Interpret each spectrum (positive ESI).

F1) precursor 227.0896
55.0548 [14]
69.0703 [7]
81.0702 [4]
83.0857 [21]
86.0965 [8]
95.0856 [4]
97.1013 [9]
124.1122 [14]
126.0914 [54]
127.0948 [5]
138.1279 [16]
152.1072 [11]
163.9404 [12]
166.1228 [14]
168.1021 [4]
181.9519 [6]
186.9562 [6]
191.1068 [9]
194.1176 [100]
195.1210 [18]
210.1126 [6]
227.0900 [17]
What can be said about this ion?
Tentative composition C11H15O5+. A better scan would help confirm this. Some main peaks are unassigned, so the spectrum may be mixed. Observed at 2.3 min.

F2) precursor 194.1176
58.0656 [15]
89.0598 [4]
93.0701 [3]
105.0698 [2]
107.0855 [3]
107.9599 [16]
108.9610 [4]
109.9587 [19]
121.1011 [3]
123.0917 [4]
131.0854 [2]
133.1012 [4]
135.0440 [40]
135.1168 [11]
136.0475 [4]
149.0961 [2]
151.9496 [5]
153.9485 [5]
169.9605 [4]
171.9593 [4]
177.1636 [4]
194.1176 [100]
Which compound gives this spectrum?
Likely formula C11H15NO2 ([M+H]+, ion C11H16NO2+). Observed at 2.3 min.
Peak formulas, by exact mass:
  m/z 58.0656 C3H8N+ (C8H8O2 lost)
  m/z 93.0701 C7H9+ (C4H7NO2 lost)
  m/z 105.0698 C8H9+ (C3H7NO2 lost)
  m/z 107.0855 C8H11+ (C3H5NO2 lost)
  m/z 121.1011 C9H13+ (C2H3NO2 lost)
  m/z 131.0854 C10H11+ (CH5NO2 lost)
  m/z 133.1012 C10H13+ (CH3NO2 lost)
  m/z 135.0440 C8H7O2+ (C3H9N lost)
  m/z 135.1168 C10H15+ (CHNO2 lost)
  m/z 149.0961 C10H13O+ (CH3NO lost)
  m/z 194.1176 precursor

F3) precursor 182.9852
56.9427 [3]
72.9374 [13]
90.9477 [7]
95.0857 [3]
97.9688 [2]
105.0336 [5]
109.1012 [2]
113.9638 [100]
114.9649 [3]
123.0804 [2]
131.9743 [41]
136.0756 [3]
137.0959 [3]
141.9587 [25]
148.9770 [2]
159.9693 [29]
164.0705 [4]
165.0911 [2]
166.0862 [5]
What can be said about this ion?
Reads as inorganic or metal-containing ion. Observed at 2.3 min.

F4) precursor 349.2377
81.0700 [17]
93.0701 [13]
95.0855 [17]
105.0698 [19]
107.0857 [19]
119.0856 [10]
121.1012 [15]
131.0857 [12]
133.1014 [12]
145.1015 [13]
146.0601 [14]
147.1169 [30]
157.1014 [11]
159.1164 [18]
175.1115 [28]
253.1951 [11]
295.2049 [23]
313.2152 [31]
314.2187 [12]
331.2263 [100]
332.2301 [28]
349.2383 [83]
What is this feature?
Tentatively Alfadolone, CC12CC(=O)C3C(CCC4CC(O)CCC43C)C1CCC2C(=O)CO or a related isomer (C21H32O4, [M+H]+). Observed at 2.3 min.
Candidates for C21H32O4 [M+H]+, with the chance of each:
  Alfadolone, CC12CC(=O)C3C(CCC4CC(O)CCC43C)C1CCC2C(=O)CO: 0.28
  CC(=O)C1(O)CCC2C3CCC4CC(O)CCC4(C)C3C(=O)CC21C: 0.16
  CC(=O)C1CCC2C3CCC4CC(O)C(O)CC4(C)C3C(=O)CC12C: 0.10
  none of these: 0.46
Peak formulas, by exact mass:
  m/z 81.0700 C6H9+
  m/z 93.0701 C7H9+
  m/z 95.0855 C7H11+
  m/z 105.0698 C8H9+
  m/z 107.0857 C8H11+
  m/z 119.0856 C9H11+
  m/z 121.1012 C9H13+
  m/z 131.0857 C10H11+
  m/z 133.1014 C10H13+
  m/z 145.1015 C11H13+
  m/z 147.1169 C11H15+
  m/z 157.1014 C12H13+ (C9H20O4 lost)
  m/z 159.1164 C12H15+ (C9H18O4 lost)
  m/z 175.1115 C12H15O+ (C9H18O3 lost)
  m/z 253.1951 C19H25+ (C2H8O4 lost)
  m/z 295.2049 C21H27O+ (3 H2O lost)
  m/z 313.2152 C21H29O2+ (2 H2O lost)
  m/z 331.2263 C21H31O3+ (H2O lost)
  m/z 349.2383 precursor

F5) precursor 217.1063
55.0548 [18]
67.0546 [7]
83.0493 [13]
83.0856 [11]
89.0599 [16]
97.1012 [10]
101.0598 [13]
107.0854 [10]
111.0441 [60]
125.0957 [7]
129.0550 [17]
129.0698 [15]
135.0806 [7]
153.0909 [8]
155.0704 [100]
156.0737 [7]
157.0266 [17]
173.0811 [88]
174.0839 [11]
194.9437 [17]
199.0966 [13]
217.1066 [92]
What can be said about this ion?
Tentatively Lactone G (AA-DEG), O=C1CCCCC(=O)OCCOCCO1 or a related isomer (C10H16O5, [M+H]+). Observed at 2.3 min.
Candidates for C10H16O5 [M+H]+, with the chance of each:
  Lactone G (AA-DEG), O=C1CCCCC(=O)OCCOCCO1: 0.48
  none of these: 0.52
Peak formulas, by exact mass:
  m/z 55.0548 C4H7+ (C6H10O5 lost)
  m/z 67.0546 C5H7+ (C5H10O5 lost)
  m/z 83.0493 C5H7O+ (C5H10O4 lost)
  m/z 83.0856 C6H11+ (C4H6O5 lost)
  m/z 89.0599 C4H9O2+ (C6H8O3 lost)
  m/z 97.1012 C7H13+ (C3H4O5 lost)
  m/z 101.0598 C5H9O2+ (C5H8O3 lost)
  m/z 107.0854 C8H11+ (C2H6O5 lost)
  m/z 111.0441 C6H7O2+ (C4H10O3 lost)
  m/z 125.0957 C8H13O+ (C2H4O4 lost)
  m/z 129.0550 C6H9O3+ (C4H8O2 lost)
  m/z 135.0806 C9H11O+ (CH6O4 lost)
  m/z 153.0909 C9H13O2+ (CH2O2 + H2O lost)
  m/z 155.0704 C8H11O3+ (C2H6O2 lost)
  m/z 173.0811 C8H13O4+ (C2H4O lost)
  m/z 199.0966 C10H15O4+ (H2O lost)
  m/z 217.1066 precursor

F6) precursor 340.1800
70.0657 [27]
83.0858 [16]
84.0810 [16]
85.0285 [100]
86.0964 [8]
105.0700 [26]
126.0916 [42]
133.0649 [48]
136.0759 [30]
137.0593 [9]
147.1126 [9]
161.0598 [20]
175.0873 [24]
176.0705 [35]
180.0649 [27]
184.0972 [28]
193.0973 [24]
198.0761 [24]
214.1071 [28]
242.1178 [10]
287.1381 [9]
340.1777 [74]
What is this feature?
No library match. No formula scored well. Small ions: 105.0700 C8H9+, 86.0964 C5H12N+, 85.0285 C4H5O2+, 84.0810 C5H10N+, 83.0858 C6H11+, 70.0657 C4H8N+. Observed at 2.3 min.

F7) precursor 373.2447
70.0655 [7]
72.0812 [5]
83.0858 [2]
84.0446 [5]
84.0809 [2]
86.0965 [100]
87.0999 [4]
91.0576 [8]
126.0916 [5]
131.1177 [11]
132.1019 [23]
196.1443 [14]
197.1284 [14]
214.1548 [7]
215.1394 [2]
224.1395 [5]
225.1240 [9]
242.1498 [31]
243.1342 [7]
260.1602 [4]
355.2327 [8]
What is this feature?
Tentatively Gln-Leu-Ile, CCC(C)C(NC(=O)C(CC(C)C)NC(=O)C(N)CCC(N)=O)C(=O)O or a related isomer (C17H32N4O5, [M+H]+). Likely class: Carboxylic acids and derivatives. Observed at 2.3 min.
Peak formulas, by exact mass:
  m/z 70.0655 C4H8N+
  m/z 72.0812 C4H10N+
  m/z 84.0446 C4H6NO+
  m/z 86.0965 C5H12N+
  m/z 126.0916 C7H12NO+
  m/z 131.1177 C6H15N2O+
  m/z 132.1019 C6H14NO2+
  m/z 196.1443 C10H18N3O+ (C7H15NO4 lost)
  m/z 197.1284 C10H17N2O2+ (C7H16N2O3 lost)
  m/z 214.1548 C10H20N3O2+ (C7H13NO3 lost)
  m/z 224.1395 C11H18N3O2+ (C6H15NO3 lost)
  m/z 225.1240 C11H17N2O3+ (C6H16N2O2 lost)
  m/z 242.1498 C11H20N3O3+ (C6H13NO2 lost)
  m/z 243.1342 C11H19N2O4+ (C6H14N2O lost)
  m/z 355.2327 C17H31N4O4+ (H2O lost)

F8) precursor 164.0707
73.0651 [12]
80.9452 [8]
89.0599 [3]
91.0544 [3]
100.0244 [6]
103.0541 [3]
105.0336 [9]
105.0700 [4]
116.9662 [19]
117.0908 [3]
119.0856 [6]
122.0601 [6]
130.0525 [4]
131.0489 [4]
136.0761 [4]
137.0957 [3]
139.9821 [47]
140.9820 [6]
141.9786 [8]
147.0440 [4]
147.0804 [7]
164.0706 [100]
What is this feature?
Tentative composition C9H10NO2+. A better scan would help confirm this. Observed at 2.2 min.

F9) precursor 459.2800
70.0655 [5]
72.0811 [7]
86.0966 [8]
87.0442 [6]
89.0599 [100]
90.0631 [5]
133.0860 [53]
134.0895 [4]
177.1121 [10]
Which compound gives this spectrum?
[M+H]+ of C20H42O11, probably decaethylene glycol, OCCOCCOCCOCCOCCOCCOCCOCCOCCOCCO. Likely class: Organooxygen compounds. Observed at 2.3 min.
Candidates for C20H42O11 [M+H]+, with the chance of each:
  decaethylene glycol, OCCOCCOCCOCCOCCOCCOCCOCCOCCOCCO: 0.90
  none of these: 0.10
Peak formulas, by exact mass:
  m/z 87.0442 C4H7O2+
  m/z 89.0599 C4H9O2+
  m/z 133.0860 C6H13O3+
  m/z 177.1121 C8H17O4+

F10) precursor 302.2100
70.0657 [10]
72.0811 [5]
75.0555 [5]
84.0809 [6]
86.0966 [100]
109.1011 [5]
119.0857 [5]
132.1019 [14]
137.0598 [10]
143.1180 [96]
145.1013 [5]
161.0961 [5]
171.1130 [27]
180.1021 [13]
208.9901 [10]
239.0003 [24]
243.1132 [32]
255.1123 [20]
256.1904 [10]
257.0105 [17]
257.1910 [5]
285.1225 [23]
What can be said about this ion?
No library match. No formula scored well. Small ions: 86.0966 C5H12N+, 84.0809 C5H10N+, 72.0811 C4H10N+, 70.0657 C4H8N+. Observed at 2.3 min.

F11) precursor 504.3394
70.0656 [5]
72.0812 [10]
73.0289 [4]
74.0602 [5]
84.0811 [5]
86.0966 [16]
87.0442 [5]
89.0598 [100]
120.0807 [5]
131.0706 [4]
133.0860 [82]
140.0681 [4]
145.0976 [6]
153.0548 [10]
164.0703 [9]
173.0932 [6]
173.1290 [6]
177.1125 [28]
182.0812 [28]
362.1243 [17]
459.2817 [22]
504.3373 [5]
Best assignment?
Tentative composition C22H50NO11+. Observed at 2.3 min.
Peak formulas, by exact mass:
  m/z 87.0442 C4H7O2+
  m/z 89.0598 C4H9O2+
  m/z 133.0860 C6H13O3+
  m/z 153.0548 C8H9O3+
  m/z 164.0703 C9H10NO2+
  m/z 177.1125 C8H17O4+
  m/z 182.0812 C9H12NO3+
  m/z 459.2817 C20H43O11+ (C2H7N lost)
  m/z 504.3373 precursor

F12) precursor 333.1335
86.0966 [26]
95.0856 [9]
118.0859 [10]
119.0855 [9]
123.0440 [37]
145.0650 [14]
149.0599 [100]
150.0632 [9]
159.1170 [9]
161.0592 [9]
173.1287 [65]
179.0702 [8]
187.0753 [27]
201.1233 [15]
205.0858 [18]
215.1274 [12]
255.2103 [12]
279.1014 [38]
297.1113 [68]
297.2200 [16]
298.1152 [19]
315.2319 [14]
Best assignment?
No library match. No formula scored well. Losses from the precursor: 2 H2O to 297.1113, 3 H2O to 279.1014, C6H10O4 to 187.0753. Small ions: 159.1170 C12H15+, 119.0855 C9H11+, 118.0859 C5H12NO2+, 95.0856 C7H11+, 86.0966 C5H12N+. Observed at 2.3 min.

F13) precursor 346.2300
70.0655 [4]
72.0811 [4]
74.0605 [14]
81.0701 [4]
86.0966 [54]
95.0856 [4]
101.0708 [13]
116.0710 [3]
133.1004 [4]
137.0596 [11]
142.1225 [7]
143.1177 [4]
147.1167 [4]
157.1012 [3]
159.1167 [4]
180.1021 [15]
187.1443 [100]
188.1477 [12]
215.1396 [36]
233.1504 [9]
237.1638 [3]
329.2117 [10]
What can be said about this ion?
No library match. No formula scored well. Small ions: 101.0708 C4H9N2O+, 86.0966 C5H12N+, 74.0605 C3H8NO+. Observed at 2.3 min.

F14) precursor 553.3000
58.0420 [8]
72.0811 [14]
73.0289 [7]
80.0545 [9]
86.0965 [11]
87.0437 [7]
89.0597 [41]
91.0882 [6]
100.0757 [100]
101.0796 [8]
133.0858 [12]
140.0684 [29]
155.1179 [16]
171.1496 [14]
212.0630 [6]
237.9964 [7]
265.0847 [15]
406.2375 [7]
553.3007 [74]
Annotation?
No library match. No formula scored well. Small ions: 89.0597 C4H9O2+, 87.0437 C4H7O2+, 86.0965 C5H12N+, 73.0289 C3H5O2+, 72.0811 C4H10N+. Observed at 2.3 min.

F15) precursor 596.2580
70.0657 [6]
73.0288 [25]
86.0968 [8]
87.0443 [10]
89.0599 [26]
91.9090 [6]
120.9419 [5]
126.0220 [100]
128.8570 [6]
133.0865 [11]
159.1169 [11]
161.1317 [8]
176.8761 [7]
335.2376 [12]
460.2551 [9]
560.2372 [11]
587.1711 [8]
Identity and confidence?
Likely formula C26H45NO10S2 ([M+H]+, ion C26H46NO10S2+). Likely class: Steroids and steroid derivatives. A better scan would help confirm this. Observed at 2.3 min.
Peak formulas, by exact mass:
  m/z 70.0657 C4H8N+
  m/z 73.0288 C3H5O2+
  m/z 86.0968 C5H12N+
  m/z 87.0443 C4H7O2+
  m/z 89.0599 C4H9O2+
  m/z 120.9419 C2HO2S2+
  m/z 126.0220 C2H8NO3S+
  m/z 133.0865 C6H13O3+
  m/z 159.1169 C12H15+
  m/z 161.1317 C12H17+
  m/z 335.2376 C24H31O+
  m/z 560.2372 C26H42NO8S2+ (2 H2O lost)

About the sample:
Species: Rattus norvegicus
Instrument: Q Exactive
Study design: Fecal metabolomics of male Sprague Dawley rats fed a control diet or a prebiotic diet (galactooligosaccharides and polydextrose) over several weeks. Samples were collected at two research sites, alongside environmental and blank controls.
Material: feces
Dataset: ONR RatStudy
